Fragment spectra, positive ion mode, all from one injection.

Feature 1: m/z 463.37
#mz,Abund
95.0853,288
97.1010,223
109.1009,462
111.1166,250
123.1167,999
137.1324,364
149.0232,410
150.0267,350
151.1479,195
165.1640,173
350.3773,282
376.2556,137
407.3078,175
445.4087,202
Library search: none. Formula: undetermined. Fragments with one fitting formula: 165.1640 C12H21+, 151.1479 C11H19+, 137.1324 C10H17+, 123.1167 C9H15+, 111.1166 C8H15+, 109.1009 C8H13+, 97.1010 C7H13+, 95.0853 C7H11+. Observed at 47.7 min.

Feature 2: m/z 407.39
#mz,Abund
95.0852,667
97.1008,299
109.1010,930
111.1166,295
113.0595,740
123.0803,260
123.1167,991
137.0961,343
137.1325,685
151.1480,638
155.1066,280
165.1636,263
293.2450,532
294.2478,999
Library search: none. Formula: undetermined. Fragments with one fitting formula: 165.1636 C12H21+, 155.1066 C9H15O2+, 151.1480 C11H19+, 137.1325 C10H17+, 137.0961 C9H13O+, 123.1167 C9H15+, 123.0803 C8H11O+, 111.1166 C8H15+, 109.1010 C8H13+, 97.1008 C7H13+, 95.0852 C7H11+. Observed at 48.9 min.

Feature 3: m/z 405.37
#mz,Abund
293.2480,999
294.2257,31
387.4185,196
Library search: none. Formula: undetermined. Observed at 48.1 min.

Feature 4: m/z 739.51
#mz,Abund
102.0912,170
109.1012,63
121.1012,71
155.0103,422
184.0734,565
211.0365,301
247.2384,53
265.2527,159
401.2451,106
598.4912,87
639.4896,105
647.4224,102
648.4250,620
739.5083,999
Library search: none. Formula: undetermined. Fragments with one fitting formula: 121.1012 C9H13+, 109.1012 C8H13+. Observed at 49.4 min.

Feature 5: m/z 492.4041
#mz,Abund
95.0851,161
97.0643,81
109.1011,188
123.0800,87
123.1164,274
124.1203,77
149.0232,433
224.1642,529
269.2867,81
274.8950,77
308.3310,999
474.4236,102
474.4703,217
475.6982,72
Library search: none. Formula: undetermined. Fragments with one fitting formula: 123.1164 C9H15+, 109.1011 C8H13+, 95.0851 C7H11+. Observed at 46.7 min.

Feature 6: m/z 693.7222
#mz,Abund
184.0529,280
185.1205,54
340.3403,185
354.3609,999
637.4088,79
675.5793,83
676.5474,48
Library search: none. Formula: undetermined. Observed at 47.5 min.

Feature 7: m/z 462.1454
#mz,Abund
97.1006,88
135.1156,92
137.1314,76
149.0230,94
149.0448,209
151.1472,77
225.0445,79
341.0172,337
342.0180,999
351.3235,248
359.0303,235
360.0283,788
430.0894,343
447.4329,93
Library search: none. Formula: undetermined. Fragments with one fitting formula: 151.1472 C11H19+, 97.1006 C7H13+. Observed at 50.2 min.

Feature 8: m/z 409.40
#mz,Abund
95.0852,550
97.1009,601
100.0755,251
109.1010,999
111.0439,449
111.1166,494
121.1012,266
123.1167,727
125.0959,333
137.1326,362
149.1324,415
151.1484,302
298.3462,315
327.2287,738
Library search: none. Formula: undetermined. Fragments with one fitting formula: 151.1484 C11H19+, 149.1324 C11H17+, 137.1326 C10H17+, 123.1167 C9H15+, 121.1012 C9H13+, 111.1166 C8H15+, 111.0439 C6H7O2+, 109.1010 C8H13+, 97.1009 C7H13+, 95.0852 C7H11+. Observed at 48.4 min.

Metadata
Species: Homo sapiens
Mass spectrometer: LTQ Orbitrap Velos
Study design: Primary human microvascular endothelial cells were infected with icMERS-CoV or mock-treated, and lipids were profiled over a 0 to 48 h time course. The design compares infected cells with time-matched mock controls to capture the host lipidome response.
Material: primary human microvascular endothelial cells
Time: 48 h
Method: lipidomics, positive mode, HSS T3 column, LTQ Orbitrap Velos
Extract: MPLEx chloroform phase (lipids)
Treatment: icMERS-CoV infection
Project: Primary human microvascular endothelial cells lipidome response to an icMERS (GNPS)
Tags: omics, lipidomics, MERS-CoV
MassIVE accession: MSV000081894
